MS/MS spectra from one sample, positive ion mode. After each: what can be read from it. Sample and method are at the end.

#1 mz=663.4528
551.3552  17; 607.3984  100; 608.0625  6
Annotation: Ion formula C42H64O4P+; adduct and structure open. This scan alone may not settle the call. Much of the strong signal is not assigned to this ion. tR 58.2 min.

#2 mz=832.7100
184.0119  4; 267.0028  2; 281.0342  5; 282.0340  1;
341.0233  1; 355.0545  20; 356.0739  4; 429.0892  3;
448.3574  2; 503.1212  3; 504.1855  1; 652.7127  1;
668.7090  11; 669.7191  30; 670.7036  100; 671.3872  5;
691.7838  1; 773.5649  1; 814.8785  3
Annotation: Likely siloxane background ion. This scan alone may not settle the call. tR 58.3 min.

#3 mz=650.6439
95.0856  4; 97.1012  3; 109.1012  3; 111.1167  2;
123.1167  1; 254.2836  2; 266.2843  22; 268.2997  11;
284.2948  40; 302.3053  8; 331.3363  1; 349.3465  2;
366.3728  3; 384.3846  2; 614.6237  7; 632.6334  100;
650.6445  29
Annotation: A weak lead: Cer 42:1;O2, C42H83NO3, [M+H]+. tR 58.5 min.
Fragment ions: 266.2843 = C18H36N+; 268.2997 = C18H38N+; 284.2948 = C18H38NO+; 302.3053 = C18H40NO2+; 614.6237 = C42H80NO+; 632.6334 = C42H82NO2+; 650.6445 = C42H84NO3+ (precursor)

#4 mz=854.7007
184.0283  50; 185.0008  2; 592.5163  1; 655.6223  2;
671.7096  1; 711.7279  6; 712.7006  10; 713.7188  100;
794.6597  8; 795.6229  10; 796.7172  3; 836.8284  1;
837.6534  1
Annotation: Best ion formula, uncertain: C50H97NO7P+. This scan alone may not settle the call. tR 58.5 min.
Fragment ions: 184.0283 = C8H9O3P+•; 713.7188 = C49H93O2+; 795.6229 = C47H88O7P+

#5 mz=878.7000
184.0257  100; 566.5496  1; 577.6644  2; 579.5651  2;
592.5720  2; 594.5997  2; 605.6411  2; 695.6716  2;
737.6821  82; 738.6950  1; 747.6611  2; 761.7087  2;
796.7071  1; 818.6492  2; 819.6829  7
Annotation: Best ion formula, uncertain: C52H97NO7P+. This scan alone may not settle the call. tR 58.6 min.

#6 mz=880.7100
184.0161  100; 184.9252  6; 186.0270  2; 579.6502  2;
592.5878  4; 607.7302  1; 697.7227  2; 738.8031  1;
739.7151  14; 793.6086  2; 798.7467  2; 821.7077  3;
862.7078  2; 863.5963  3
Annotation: Best ion formula, uncertain: C52H99NO7P+. This scan alone may not settle the call. tR 58.6 min.
Fragment ions: 184.0161 = C7H7NO3P+

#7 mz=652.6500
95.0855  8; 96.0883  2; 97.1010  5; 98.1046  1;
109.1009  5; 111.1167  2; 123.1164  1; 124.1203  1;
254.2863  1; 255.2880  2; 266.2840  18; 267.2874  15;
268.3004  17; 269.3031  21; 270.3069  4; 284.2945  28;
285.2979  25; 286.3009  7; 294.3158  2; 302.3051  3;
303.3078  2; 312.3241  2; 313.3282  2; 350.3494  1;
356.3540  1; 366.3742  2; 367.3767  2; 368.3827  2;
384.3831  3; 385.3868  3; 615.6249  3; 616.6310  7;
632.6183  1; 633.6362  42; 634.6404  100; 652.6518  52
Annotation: Best ion formula, uncertain: C42H84NO3+. The selected precursor is its M+2 isotope peak. tR 58.7 min.

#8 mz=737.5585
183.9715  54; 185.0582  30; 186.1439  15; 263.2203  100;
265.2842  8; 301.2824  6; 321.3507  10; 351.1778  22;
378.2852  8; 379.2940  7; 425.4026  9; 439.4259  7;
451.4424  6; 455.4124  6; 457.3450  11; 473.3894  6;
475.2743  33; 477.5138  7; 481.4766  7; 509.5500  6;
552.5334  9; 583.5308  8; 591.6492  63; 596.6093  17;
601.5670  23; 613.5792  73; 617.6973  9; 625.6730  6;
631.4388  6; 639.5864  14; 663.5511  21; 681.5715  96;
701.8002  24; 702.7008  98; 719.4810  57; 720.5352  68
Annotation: Best ion formula, uncertain: C42H78N2O6P+. This scan alone may not settle the call. tR 58.7 min.

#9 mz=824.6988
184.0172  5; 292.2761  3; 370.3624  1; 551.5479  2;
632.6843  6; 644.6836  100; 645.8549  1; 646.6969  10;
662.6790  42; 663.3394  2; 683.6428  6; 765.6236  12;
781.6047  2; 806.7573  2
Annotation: Likely the lipid HexCer 43:2;O2 (C49H93NO8, [M+H]+). This scan alone may not settle the call. tR 58.8 min.
Fragment ions: 662.6790 = C44H88NO2+; 765.6236 = C46H85O8+

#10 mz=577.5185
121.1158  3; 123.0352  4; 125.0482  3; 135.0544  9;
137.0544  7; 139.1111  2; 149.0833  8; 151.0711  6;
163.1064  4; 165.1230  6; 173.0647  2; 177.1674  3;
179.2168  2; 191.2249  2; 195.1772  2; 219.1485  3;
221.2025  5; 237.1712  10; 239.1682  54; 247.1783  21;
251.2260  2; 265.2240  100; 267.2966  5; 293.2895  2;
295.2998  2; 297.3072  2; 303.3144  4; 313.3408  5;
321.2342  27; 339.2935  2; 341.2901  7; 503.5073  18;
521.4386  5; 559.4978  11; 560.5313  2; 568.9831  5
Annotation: Ion formula C37H69O4+; adduct and structure open. This scan alone may not settle the call. Much of the strong signal is not assigned to this ion. tR 58.8 min.

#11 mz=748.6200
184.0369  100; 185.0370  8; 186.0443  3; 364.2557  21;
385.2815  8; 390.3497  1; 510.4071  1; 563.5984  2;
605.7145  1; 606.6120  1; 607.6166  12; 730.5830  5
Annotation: Best ion formula, uncertain: C42H87NO7P+. This scan alone may not settle the call. tR 58.8 min.
Fragment ions: 184.0369 = C4H11NO5P+; 185.0370 = C8H10O3P+

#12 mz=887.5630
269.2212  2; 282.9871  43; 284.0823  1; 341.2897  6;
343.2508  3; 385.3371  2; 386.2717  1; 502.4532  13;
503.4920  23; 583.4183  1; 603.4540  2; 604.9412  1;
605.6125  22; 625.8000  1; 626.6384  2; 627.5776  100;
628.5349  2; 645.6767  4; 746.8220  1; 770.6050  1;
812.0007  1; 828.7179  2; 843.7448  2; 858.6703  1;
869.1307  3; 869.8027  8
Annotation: Ion formula C45H85NaO13P+; adduct and structure open. This scan alone may not settle the call. tR 58.9 min.

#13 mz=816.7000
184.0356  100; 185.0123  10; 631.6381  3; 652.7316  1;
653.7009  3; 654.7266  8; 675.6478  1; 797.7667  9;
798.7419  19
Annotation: Best ion formula, uncertain: C47H96N2O6P+. The selected precursor is its M+1 isotope peak. tR 59.0 min.

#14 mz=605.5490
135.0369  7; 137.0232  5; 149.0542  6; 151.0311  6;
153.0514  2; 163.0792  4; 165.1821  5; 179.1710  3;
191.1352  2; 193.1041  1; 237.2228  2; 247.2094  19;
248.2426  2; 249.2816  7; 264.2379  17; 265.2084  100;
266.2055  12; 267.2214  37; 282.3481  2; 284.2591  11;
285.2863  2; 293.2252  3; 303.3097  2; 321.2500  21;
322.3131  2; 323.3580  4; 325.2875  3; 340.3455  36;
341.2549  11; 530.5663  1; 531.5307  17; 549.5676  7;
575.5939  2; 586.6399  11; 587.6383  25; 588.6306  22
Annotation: Ion formula C39H73O4+; adduct and structure open. This scan alone may not settle the call. Much of the strong signal is not assigned to this ion. tR 59.1 min.

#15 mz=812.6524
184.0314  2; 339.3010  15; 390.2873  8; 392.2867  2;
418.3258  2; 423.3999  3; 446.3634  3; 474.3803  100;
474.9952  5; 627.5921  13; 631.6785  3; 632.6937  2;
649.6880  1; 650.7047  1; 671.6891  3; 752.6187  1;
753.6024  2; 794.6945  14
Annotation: Ion formula C47H91NO7P+; adduct and structure open. This scan alone may not settle the call. tR 59.3 min.

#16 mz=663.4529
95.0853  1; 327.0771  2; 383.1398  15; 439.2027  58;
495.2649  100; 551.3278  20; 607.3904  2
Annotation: [M+H]+ of C42H63O4P; probably Tris(2,4-di-tert-butylphenyl)phosphate, CC(C)(C)c1ccc(OP(=O)(Oc2ccc(C(C)(C)C)cc2C(C)(C)C)Oc2ccc(C(C)(C)C)cc2C(C)(C)C)c(C(C)(C)C)c1 or a near isomer. Likely class: Organic phosphoric acids and derivatives. tR 59.3 min.
Fragment ions: 383.1398 = C22H24O4P+; 439.2027 = C26H32O4P+; 495.2649 = C30H40O4P+; 551.3278 = C34H48O4P+
Ranked candidates for C42H63O4P [M+H]+: 0.43 Tris(2,4-di-tert-butylphenyl)phosphate, CC(C)(C)c1ccc(OP(=O)(Oc2ccc(C(C)(C)C)cc2C(C)(C)C)Oc2ccc(C(C)(C)C)cc2C(C)(C)C)c(C(C)(C)C)c1; 0.03 tris(3,5-ditert-butylphenyl) phosphate, CC(C)(C)c1cc(OP(=O)(Oc2cc(C(C)(C)C)cc(C(C)(C)C)c2)Oc2cc(C(C)(C)C)cc(C(C)(C)C)c2)cc(C(C)(C)C)c1; 0.54 something else

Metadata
Species: Homo sapiens
MS platform: LTQ Orbitrap Velos
Preparation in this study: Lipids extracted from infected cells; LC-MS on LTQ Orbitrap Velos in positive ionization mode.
Sample: material: cells; treatment: mock infection; time: 72 h post-infection; strain: 2B4; method: lipidomics, positive ionization, LTQ Orbitrap Velos; dose: MOI 5
Title: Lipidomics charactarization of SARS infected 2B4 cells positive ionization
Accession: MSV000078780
